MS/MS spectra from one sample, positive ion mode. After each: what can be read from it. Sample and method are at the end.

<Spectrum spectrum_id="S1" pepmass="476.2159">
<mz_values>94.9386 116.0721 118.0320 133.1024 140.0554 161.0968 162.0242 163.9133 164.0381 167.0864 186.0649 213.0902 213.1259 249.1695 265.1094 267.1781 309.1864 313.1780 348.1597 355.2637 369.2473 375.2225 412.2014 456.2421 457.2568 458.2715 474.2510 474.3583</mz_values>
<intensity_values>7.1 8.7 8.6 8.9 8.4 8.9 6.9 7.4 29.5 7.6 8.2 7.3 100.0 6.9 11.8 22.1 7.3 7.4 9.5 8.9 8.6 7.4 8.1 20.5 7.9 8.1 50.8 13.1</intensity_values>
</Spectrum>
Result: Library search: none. No confident formula. Low-mass fragments fit 133.1024 C10H13+, 116.0721 C5H10NO2+. tR 266 s.

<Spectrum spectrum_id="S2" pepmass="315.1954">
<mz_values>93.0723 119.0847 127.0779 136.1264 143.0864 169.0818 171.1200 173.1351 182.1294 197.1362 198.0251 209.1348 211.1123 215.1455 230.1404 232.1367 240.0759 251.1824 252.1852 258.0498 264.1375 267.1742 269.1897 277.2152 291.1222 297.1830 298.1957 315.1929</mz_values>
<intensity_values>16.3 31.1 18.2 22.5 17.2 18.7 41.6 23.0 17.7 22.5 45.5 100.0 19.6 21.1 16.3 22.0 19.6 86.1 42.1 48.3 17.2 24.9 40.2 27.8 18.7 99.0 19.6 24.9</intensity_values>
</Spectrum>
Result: Tentative composition C20H27O3+. Some main peaks are unassigned, so the spectrum may be mixed. tR 270 s.

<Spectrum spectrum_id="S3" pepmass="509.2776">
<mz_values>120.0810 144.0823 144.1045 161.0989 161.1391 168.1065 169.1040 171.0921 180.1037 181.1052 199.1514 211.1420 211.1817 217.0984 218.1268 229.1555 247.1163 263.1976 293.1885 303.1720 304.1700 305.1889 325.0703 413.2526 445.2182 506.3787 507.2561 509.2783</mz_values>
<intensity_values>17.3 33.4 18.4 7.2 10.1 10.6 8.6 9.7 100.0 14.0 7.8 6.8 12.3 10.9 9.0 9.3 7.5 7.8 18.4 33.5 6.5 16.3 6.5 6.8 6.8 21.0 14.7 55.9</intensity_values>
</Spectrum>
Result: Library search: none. No confident formula. Low-mass fragments fit 171.0921 C11H11N2+, 144.0823 C10H10N+, 120.0810 C8H10N+. tR 255 s.

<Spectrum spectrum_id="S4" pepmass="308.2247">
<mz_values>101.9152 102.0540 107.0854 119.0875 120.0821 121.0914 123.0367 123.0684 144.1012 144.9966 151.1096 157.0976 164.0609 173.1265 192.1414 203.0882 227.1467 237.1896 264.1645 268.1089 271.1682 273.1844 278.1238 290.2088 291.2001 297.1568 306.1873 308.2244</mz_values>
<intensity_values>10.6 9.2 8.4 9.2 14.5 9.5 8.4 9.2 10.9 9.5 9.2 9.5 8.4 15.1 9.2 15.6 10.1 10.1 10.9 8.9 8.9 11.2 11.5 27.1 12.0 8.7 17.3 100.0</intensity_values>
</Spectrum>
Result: Tentative composition C18H30NO3+. A better scan would help confirm this. tR 258 s.

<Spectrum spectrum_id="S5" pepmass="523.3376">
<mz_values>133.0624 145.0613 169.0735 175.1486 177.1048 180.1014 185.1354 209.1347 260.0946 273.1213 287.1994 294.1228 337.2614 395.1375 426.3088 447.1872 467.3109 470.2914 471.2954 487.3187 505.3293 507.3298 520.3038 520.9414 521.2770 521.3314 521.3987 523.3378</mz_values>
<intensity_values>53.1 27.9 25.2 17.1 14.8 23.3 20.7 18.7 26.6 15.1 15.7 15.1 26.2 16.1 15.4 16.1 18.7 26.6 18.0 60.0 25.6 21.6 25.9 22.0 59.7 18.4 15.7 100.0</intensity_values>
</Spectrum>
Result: C28H47N2O7+; most likely C28H46N2O7 as [M+H]+. No structure assigned. Likely class: Steroids and steroid derivatives. A better scan would help confirm this. tR 257 s.
Annotated peaks: 133.0624 = C4H9N2O3+; 145.0613 = C5H9N2O3+; 169.0735 = C8H11NO3+•; 175.1486 = C13H19+; 209.1347 = C16H17+; 260.0946 = C14H14NO4+; 273.1213 = C12H19NO6+•; 287.1994 = C14H27N2O4+; 294.1228 = C14H18N2O5+•; 337.2614 = C17H37O6+; 426.3088 = C23H42N2O5+•; 470.2914 = C28H40NO5+ (loss of 2 H2O + NH3); 487.3187 = C28H43N2O5+ (loss of 2 H2O); 505.3293 = C28H45N2O6+ (loss of H2O); 523.3378 = precursor

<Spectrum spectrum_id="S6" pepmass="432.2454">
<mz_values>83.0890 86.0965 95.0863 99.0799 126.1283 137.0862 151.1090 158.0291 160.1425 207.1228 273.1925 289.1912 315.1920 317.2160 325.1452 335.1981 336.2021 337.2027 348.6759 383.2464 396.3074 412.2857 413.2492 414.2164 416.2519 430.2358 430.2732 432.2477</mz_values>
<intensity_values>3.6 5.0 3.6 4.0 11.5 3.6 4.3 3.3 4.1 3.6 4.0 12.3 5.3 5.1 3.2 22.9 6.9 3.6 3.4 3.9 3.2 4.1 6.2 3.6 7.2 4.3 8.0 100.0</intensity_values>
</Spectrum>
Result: Tentative composition C21H35N3NaO5+. A better scan would help confirm this. tR 264 s.

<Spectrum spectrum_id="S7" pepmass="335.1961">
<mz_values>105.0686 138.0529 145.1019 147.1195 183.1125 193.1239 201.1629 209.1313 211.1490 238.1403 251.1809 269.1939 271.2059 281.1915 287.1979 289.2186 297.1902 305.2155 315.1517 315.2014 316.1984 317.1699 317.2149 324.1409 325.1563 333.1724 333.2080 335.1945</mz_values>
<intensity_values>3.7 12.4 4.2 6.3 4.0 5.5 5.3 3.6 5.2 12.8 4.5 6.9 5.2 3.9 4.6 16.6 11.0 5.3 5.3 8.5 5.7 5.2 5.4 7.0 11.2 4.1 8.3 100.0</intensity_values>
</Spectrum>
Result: Tentative composition C16H28N2NaO4+. A better scan would help confirm this. tR 253 s.

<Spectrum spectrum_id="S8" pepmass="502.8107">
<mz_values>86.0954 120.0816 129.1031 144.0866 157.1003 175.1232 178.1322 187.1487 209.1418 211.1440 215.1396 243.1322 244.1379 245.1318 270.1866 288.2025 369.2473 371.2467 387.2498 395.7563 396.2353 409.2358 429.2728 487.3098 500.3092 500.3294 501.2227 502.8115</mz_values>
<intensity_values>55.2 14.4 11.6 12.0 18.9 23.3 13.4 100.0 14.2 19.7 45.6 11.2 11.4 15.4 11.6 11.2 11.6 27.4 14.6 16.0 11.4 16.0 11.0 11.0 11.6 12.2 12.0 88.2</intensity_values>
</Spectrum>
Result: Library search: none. No confident formula. Low-mass fragments fit 129.1031 C6H13N2O+, 120.0816 C8H10N+. tR 269 s.

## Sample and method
Organism: Mus musculus
Acquired on: maXis
Health: NASH, obese, no b or t cells
Extract: ethanol-water (9:1)
Time: 11 months
Material: feces
Antibiotics: none
Strain: C57Bl/6
Treatment: high-fat diet
Genotype: Rag1 knockout
Method: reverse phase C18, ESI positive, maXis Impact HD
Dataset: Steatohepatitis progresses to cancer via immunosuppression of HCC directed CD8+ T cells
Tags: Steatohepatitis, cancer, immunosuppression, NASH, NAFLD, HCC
